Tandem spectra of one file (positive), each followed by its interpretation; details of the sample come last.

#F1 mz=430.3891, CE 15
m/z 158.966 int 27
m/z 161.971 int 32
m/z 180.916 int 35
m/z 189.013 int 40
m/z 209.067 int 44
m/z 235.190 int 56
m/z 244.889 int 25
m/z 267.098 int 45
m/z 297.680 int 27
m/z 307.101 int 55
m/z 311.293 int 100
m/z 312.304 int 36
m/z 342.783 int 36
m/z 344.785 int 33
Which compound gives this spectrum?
Tentative composition C25H52NO4+. A better scan would help confirm this. Some main peaks are unassigned, so the spectrum may be mixed. It comes off at 509 s.

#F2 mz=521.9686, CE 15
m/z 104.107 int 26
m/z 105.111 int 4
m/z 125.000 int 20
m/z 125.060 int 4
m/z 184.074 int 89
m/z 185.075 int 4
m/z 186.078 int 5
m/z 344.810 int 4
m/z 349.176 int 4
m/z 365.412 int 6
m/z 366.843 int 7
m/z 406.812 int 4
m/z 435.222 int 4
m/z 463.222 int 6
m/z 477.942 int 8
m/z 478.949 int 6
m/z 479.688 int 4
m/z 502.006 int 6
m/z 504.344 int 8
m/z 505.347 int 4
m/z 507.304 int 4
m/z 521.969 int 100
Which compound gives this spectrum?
Likely multiply charged ion. Another ion of the same compound would help confirm this. Confidence 0.90. The spectrum may be mixed. It comes off at 525 s.

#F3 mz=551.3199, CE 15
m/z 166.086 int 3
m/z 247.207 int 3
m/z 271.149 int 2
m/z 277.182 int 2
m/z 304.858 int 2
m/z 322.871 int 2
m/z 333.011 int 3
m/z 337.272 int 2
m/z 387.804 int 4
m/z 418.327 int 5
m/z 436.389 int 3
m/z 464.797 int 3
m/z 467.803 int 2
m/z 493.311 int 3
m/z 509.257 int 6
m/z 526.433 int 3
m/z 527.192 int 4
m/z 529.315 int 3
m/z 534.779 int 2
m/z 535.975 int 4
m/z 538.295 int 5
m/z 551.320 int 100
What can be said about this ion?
Likely multiply charged ion. Another ion of the same compound would help confirm this. Confidence 0.90. The spectrum may be mixed. It comes off at 526 s.

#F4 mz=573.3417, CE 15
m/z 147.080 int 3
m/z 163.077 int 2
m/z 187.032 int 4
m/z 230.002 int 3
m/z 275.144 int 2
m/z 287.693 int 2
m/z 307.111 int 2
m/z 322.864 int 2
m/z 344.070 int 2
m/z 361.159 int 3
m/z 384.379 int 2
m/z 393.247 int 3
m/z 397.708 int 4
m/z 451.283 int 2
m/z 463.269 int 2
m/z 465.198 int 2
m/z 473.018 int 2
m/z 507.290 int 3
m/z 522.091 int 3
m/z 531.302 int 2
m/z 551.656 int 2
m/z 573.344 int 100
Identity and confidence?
Likely multiply charged ion. Another ion of the same compound would help confirm this. Confidence 0.90. It comes off at 533 s.

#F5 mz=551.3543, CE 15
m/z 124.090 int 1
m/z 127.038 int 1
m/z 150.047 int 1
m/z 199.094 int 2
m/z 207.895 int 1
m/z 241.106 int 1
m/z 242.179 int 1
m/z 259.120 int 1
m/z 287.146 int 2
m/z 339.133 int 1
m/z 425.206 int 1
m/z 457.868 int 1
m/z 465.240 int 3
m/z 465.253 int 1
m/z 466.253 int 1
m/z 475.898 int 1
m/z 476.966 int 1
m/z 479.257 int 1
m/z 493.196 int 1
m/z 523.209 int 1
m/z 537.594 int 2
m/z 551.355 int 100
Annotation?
Ion formula C29H52NaO8+; adduct and structure open. A better scan would help confirm this. It comes off at 541 s.

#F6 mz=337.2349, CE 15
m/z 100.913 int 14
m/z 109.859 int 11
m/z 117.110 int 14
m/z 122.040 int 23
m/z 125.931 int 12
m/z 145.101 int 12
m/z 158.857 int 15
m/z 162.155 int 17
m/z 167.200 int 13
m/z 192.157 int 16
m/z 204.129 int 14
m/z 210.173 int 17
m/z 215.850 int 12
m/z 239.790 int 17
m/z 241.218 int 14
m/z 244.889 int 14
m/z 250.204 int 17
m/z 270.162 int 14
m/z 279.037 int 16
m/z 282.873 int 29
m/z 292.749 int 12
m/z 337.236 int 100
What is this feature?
Tentative composition C18H34NaO4+. Another ion of the same compound would help confirm this. Some main peaks are unassigned, so the spectrum may be mixed. It comes off at 573 s.

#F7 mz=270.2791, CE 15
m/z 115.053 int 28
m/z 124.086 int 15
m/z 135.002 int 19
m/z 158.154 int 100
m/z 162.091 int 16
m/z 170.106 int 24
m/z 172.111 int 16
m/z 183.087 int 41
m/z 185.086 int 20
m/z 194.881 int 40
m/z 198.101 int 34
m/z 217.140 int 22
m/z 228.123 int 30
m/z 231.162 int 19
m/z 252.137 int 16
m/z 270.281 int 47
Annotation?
Ion formula C17H36NO+; adduct and structure open. A better scan would help confirm this. Some main peaks are unassigned, so the spectrum may be mixed. It comes off at 577 s.

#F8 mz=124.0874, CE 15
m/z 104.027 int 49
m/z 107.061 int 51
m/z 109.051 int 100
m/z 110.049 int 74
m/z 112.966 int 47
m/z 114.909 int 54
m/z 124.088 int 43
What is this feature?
Ion formula C6H10N3+; adduct and structure open. A better scan would help confirm this. Some main peaks are unassigned, so the spectrum may be mixed. It comes off at 592 s.

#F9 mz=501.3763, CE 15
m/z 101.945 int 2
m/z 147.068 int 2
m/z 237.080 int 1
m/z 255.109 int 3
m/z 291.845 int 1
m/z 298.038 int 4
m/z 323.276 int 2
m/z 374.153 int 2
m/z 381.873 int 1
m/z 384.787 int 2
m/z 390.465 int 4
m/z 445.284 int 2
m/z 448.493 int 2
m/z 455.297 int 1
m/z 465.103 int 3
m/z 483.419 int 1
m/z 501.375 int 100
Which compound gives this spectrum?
Tentative composition C26H54NaO7+. Another ion of the same compound would help confirm this. It comes off at 593 s.

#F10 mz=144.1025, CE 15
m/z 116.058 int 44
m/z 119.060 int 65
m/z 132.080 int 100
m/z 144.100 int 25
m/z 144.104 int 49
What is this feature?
Tentative composition C7H14NO2+. A better scan would help confirm this. Some main peaks are unassigned, so the spectrum may be mixed. It comes off at 594 s.

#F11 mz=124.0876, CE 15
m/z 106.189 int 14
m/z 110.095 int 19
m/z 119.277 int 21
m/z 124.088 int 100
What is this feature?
Ion formula C6H10N3+; adduct and structure open. A better scan would help confirm this. It comes off at 628 s.

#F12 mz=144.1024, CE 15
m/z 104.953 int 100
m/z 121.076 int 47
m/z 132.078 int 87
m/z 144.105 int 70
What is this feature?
Ion formula C7H14NO2+; adduct and structure open. A better scan would help confirm this. It comes off at 643 s.

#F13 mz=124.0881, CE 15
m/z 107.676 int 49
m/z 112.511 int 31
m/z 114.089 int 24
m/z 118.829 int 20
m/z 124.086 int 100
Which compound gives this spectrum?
Tentative composition C6H10N3+. A better scan would help confirm this. It comes off at 647 s.

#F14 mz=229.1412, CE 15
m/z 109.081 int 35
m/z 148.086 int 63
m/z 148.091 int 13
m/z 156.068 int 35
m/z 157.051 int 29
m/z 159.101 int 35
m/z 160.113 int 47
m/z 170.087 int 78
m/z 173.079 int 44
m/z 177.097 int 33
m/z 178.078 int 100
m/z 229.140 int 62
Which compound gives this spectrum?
Losses from the precursor: C4H8 to 173.079. No confident formula. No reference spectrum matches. It comes off at 657 s.

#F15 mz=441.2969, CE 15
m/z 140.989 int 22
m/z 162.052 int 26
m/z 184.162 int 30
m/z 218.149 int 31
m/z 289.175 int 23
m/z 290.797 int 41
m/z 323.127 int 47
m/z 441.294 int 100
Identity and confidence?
Tentative composition C26H42NaO4+. Another ion of the same compound would help confirm this. Some main peaks are unassigned, so the spectrum may be mixed. It comes off at 661 s.

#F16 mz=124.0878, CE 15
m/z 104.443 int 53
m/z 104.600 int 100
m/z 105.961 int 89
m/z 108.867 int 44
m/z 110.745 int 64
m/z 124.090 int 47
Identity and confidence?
Tentative composition C6H10N3+. A better scan would help confirm this. Some main peaks are unassigned, so the spectrum may be mixed. It comes off at 683 s.

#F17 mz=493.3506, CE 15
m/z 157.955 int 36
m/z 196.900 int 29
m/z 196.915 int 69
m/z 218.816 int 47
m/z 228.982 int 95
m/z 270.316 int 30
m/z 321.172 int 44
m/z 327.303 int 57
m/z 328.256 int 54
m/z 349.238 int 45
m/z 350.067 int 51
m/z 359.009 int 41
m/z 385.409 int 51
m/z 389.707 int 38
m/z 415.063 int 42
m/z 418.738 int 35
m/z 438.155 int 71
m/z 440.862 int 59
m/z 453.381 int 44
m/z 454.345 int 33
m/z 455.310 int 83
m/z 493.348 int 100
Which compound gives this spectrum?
Tentative composition C27H50NaO6+. A better scan would help confirm this. Some main peaks are unassigned, so the spectrum may be mixed. It comes off at 686 s.

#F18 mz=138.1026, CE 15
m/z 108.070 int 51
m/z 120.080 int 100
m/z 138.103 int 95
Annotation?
Ion formula C7H12N3+; adduct and structure open. A better scan would help confirm this. Some main peaks are unassigned, so the spectrum may be mixed. It comes off at 693 s.

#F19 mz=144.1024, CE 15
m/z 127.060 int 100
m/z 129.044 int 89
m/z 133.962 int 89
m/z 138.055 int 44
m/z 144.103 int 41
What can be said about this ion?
Tentative composition C7H14NO2+. A better scan would help confirm this. Some main peaks are unassigned, so the spectrum may be mixed. It comes off at 698 s.

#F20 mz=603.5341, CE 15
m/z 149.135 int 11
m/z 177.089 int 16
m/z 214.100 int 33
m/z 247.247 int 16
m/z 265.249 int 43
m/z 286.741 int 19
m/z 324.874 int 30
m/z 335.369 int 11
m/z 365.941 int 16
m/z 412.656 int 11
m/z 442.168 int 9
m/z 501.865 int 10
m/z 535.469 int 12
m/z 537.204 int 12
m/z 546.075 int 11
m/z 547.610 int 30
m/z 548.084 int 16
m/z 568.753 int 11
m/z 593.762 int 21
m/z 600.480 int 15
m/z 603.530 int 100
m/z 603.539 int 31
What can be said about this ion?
Tentative composition C39H71O4+. Some main peaks are unassigned, so the spectrum may be mixed. It comes off at 703 s.

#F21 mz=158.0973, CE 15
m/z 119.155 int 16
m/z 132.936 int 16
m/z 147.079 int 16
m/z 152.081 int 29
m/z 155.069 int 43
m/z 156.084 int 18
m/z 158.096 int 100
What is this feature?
Ion formula C11H12N+; adduct and structure open. A better scan would help confirm this. Some main peaks are unassigned, so the spectrum may be mixed. It comes off at 706 s.

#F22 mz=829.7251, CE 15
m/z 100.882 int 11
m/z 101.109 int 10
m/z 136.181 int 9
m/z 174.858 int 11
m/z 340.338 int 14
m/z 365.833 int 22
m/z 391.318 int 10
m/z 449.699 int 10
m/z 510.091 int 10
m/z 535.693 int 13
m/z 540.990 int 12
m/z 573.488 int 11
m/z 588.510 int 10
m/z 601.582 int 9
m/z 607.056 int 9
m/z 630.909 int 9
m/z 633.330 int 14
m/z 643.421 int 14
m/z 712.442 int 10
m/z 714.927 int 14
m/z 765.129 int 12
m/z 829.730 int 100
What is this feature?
Tentative composition C53H97O6+. Another ion of the same compound would help confirm this. Some main peaks are unassigned, so the spectrum may be mixed. It comes off at 714 s.

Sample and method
MS platform: Waters SYNAPT G2-S
